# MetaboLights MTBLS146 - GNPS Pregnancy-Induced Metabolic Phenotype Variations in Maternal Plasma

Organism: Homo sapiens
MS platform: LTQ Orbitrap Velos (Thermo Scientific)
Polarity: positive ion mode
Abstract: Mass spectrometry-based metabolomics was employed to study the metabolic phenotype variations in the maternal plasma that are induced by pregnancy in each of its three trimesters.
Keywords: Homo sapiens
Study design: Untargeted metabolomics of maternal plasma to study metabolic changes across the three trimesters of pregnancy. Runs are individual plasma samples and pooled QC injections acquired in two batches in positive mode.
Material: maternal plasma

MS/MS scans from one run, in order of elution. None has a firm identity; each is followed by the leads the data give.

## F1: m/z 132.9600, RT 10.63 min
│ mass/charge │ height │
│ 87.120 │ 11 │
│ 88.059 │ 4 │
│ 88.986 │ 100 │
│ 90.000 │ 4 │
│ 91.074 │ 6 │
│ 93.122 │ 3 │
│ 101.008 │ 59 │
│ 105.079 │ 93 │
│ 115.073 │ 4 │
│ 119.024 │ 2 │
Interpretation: Likely inorganic or metal-containing ion. A better scan would help confirm this.

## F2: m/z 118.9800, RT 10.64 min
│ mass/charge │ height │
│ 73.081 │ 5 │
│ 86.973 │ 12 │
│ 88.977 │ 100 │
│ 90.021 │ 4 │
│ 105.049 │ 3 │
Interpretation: Likely inorganic or metal-containing ion.

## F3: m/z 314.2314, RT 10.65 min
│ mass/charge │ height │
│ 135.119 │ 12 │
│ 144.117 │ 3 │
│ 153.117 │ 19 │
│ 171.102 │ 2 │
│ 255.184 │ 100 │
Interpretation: Best ion formula, uncertain: C17H32NO4+. A better scan would help confirm this.

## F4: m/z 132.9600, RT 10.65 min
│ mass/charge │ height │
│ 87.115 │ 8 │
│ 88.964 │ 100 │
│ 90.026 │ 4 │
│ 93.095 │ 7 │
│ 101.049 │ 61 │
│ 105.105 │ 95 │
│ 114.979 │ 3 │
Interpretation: Likely inorganic or metal-containing ion. A better scan would help confirm this.

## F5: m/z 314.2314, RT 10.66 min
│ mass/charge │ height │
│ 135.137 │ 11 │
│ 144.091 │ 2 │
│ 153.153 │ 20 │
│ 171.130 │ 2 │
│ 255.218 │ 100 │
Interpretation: Best ion formula, uncertain: C17H32NO4+. A better scan would help confirm this.

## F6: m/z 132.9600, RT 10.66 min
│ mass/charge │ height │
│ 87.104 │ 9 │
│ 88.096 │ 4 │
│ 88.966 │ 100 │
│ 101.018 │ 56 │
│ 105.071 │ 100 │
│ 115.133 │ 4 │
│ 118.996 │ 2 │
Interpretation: Likely inorganic or metal-containing ion. A better scan would help confirm this.

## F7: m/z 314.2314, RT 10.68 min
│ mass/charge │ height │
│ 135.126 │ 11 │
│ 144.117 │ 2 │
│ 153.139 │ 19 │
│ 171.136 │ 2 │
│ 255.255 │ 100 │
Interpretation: Best ion formula, uncertain: C17H32NO4+. A better scan would help confirm this. Much of the strong signal is not assigned to this ion.

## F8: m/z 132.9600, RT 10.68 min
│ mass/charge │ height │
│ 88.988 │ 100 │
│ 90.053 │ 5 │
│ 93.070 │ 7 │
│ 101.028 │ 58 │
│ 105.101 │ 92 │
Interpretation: Likely inorganic or metal-containing ion. A better scan would help confirm this.
